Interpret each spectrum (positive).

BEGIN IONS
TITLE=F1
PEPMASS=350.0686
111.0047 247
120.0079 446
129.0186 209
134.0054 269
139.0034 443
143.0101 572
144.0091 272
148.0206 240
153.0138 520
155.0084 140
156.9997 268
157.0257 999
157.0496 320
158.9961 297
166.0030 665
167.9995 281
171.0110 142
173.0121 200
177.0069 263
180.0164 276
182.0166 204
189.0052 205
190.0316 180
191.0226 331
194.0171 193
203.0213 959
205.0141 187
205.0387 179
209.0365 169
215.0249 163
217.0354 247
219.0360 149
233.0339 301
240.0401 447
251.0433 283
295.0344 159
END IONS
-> By mass alone: 157.0496 C7H9O4+, 129.0186 C5H5O4+. No formula scored well. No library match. Retention time: 53 s.

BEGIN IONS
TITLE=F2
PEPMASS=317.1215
105.0334 40 C7H5O+
133.0116 22
149.0602 243 C9H9O2+
151.0202 49
155.0692 105
169.0475 999 C6H10NaO4+
170.0496 74
177.0061 21
185.0420 51 C6H10NaO5+
187.0564 30
193.0026 22
203.0255 45
203.0524 89 C6H12NaO6+
207.0817 20
216.1219 34
221.0337 90
317.1228 292 C12H22NaO8+ precursor
END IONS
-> C12H22NaO8+; most likely C12H22O8 as [M+Na]+. No structure assigned. This scan alone may not settle the call. Estimated probability 0.92. Retention time: 101 s.

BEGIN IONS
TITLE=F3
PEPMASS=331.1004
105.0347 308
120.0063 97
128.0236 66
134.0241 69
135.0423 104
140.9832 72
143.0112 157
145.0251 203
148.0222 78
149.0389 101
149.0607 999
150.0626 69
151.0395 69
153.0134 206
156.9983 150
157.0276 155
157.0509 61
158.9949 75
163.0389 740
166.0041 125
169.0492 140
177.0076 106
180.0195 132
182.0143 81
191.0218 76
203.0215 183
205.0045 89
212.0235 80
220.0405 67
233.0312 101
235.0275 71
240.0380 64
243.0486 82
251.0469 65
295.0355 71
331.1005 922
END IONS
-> By mass alone: 157.0509 C8H5N4+. No formula scored well. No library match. Retention time: 57 s.

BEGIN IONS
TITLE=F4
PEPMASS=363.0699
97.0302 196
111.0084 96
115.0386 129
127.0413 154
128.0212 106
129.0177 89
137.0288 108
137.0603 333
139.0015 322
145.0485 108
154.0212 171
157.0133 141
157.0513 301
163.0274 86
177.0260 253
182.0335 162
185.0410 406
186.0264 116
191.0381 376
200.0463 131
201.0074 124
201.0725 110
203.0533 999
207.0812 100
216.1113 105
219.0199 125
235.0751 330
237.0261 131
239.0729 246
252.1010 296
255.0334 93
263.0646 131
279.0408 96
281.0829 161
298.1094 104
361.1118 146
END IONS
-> Best ion formula, uncertain: C12H20KO10+. This ion alone may not settle the call. Retention time: 39 s.

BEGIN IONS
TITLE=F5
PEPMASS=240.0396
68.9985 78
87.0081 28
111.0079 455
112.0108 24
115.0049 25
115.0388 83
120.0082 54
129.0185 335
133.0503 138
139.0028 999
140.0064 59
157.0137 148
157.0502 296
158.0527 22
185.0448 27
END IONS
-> By mass alone: 129.0185 C5H5O4+, 111.0079 C5H3O3+. No formula scored well. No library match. Retention time: 56 s.

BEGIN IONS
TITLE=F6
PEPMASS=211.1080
108.0449 141 C6H6NO+
120.0830 154
122.0234 999 C6H4NO2+ (loss of C4H11NO)
122.0956 216
123.0249 139
123.0947 51
124.0394 69 C6H6NO2+ (loss of C4H9NO)
138.0198 50
148.0758 126 C9H10NO+ (loss of CH5NO2)
152.0358 360
163.0183 55
182.0783 153
194.0831 85
END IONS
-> Best ion formula, uncertain: C10H15N2O3+. The call may need more than this one scan. Estimated probability 0.82. Retention time: 81 s.

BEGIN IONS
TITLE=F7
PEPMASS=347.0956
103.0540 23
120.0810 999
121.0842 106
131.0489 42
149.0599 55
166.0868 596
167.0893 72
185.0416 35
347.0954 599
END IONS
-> By mass alone: 166.0868 C9H12NO2+, 120.0810 C8H10N+. No formula scored well. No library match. Retention time: 34 s.

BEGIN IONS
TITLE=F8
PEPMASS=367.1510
127.0432 55
130.0633 69
144.0806 207 C10H10N+
146.0560 67
156.0821 212
157.0867 55
158.0828 244
158.9956 56
160.0769 123
168.0820 115
170.0620 65
172.0741 52
177.0109 40
182.0616 85
184.0768 151 C12H10NO+
187.0299 50
188.0700 197 C11H10NO2+
190.0503 999 C10H8NO3+
191.0545 138
195.0196 40
196.0718 42
198.0887 45
202.0836 101
205.0423 80
228.0665 87
229.0943 102 C10H15NO5+•
230.0809 258 C13H12NO3+
231.0908 48
251.0455 108
256.0913 68
258.1123 89 C15H16NO3+
274.1069 63 C15H16NO4+ (loss of C2H7NO3)
292.1189 41 C15H18NO5+ (loss of C2H5NO2)
332.1139 47 C17H18NO6+ (loss of H2O + NH3)
350.1284 54
365.1217 43
END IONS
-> Best ion formula, uncertain: C17H23N2O7+. Estimated probability 0.54. Retention time: 72 s.
Possible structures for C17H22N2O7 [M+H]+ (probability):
1-beta-D-Glucopyranosyl-L-tryptophan, NC(Cc1cn(C2OC(CO)C(O)C(O)C2O)c2ccccc12)C(=O)O (0.08)
Tryptophan 2-C-mannoside, NC(Cc1c(C2OC(CO)C(O)C(O)C2O)[nH]c2ccccc12)C(=O)O (0.03)
something else (0.89)

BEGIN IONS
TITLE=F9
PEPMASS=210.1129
91.0554 505
95.0518 42
101.0260 66
107.0475 45
108.0828 46
109.0678 41
112.1121 280 C7H14N+ (loss of C4H2O3)
118.0638 75
119.0493 414 C8H7O+ (loss of C3H9NO2)
120.0550 82
121.0658 65 C8H9O+ (loss of C3H7NO2)
123.0244 94
123.0421 78
135.0247 47
136.0759 999 C8H10NO+ (loss of C3H6O2)
137.0719 56
147.0444 48 C9H7O2+ (loss of C2H9NO)
149.0140 58
151.0697 40
END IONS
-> Ion formula C11H16NO3+; adduct and structure open. This scan alone may not settle the call. Estimated probability 0.97. Retention time: 89 s.

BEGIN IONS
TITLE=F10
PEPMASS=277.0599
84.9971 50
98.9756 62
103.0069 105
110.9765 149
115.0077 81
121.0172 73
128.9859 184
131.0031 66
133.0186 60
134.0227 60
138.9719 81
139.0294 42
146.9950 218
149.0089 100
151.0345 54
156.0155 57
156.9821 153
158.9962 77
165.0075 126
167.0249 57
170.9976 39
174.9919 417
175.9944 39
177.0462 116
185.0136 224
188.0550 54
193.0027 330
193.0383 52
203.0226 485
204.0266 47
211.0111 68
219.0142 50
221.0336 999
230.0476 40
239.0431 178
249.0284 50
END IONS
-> Reads as metal adduct ion. Estimated probability 0.82. Retention time: 96 s.

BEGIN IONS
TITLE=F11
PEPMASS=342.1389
75.0472 23
85.0288 41 C4H5O2+
89.0244 79
91.0540 27
97.0297 112
99.0428 24
103.0534 21
107.0505 31
109.0295 84 C6H5O2+
116.0714 23
117.0550 319 C5H9O3+
120.0810 999
127.0392 310 C6H7O3+
130.0650 41
131.0493 56 C9H7O+
132.1033 34
144.0811 22
145.0500 186 C6H9O4+
149.0609 37
162.0917 21
163.0619 73
166.0866 499 C9H12NO2+
171.0802 22
198.0923 35
215.0523 21
244.0989 38
278.1008 51
289.0936 46
306.0961 52
324.1095 25
END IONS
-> Best ion formula, uncertain: C12H24NO10+. Estimated probability 0.79. Retention time: 33 s.

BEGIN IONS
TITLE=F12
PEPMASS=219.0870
71.0139 255
83.0133 21
89.0236 63 C3H5O3+
93.0215 48
98.9795 29
99.0083 999 C4H3O3+
99.0437 25
100.0126 34
101.0253 29
103.0381 28
114.0079 33
117.0192 301 C4H5O4+
117.0546 65 C5H9O3+
121.0127 24
127.0398 830 C6H7O3+ (loss of C3H8O3)
128.0440 37
131.0023 50
131.0355 38
135.0293 66 C4H7O5+ (loss of C5H8O)
142.0182 24
145.0496 57 C6H9O4+ (loss of C3H6O2)
146.9946 29
149.0140 26
155.0021 20
159.0633 30
201.0770 81
219.0869 20 C9H15O6+ precursor
END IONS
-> C9H15O6+; most likely C9H14O6 as [M+H]+. No structure assigned. Estimated probability 0.87. Retention time: 48 s.

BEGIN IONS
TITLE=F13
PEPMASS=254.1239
71.0143 141
85.0309 63
89.0241 139 C3H5O3+
97.0289 255 C5H5O2+
99.0082 405 C4H3O3+
105.0682 53
107.0490 54 C7H7O+
109.0300 54
112.0402 146 C5H6NO2+
117.0194 150 C4H5O4+
117.0546 335 C5H9O3+
122.0239 55 C6H4NO2+
127.0391 999 C6H7O3+
135.0338 53
140.0334 366
145.0505 342 C6H9O4+
153.0554 50 C8H9O3+
162.0790 93
171.0301 90
173.0437 52 C7H9O5+ (loss of C2H11NO2)
191.0363 58
201.0761 683 C9H13O5+ (loss of 2 H2O + NH3)
208.9915 60
209.0450 864
210.0490 127
219.0889 168
END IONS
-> Best ion formula, uncertain: C9H20NO7+. Estimated probability 0.59. Retention time: 50 s.
Possible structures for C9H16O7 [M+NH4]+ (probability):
COC1OC(CO)C(OC(C)=O)C(O)C1O (0.18)
OCC1OC(OC2CC2O)C(O)C(O)C1O (0.12)
something else (0.70)

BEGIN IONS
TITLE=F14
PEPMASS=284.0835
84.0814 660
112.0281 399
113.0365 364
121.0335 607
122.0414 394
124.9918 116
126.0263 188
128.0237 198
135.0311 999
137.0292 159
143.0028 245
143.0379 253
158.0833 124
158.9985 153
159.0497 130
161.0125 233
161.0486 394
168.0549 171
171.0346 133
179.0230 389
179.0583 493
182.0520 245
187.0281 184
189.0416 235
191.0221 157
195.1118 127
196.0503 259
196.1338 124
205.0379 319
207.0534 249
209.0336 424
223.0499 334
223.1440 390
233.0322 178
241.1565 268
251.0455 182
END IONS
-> Reads as calcium adduct ion (CaC8H22NO5S+). Estimated probability 0.51. Retention time: 78 s.

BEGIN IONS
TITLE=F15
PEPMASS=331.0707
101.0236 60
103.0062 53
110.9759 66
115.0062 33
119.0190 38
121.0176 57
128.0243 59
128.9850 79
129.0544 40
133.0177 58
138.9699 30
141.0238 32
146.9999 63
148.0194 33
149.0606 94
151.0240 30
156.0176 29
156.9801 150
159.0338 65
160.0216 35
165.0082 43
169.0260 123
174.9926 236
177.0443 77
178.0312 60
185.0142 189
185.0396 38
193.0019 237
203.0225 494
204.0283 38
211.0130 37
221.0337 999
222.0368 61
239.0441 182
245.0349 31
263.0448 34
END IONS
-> Reads as calcium adduct ion (CaC12H19O8+). Estimated probability 0.59. Retention time: 97 s.

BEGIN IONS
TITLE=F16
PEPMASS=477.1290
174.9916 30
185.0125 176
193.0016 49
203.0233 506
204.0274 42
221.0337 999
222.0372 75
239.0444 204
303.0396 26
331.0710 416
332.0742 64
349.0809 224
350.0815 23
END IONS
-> Reads as metal adduct ion. This scan alone may not settle the call. Estimated probability 0.72. Retention time: 99 s.

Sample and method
Source given for the study: food metagenome
Acquired on: maXis
Preparation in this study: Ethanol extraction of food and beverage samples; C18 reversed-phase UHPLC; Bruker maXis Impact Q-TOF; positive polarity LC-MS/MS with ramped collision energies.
Material: food and beverage
Extract: ethanol
Method: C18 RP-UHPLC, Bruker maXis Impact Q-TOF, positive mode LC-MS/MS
Project: Global Foodomics dataset 3500
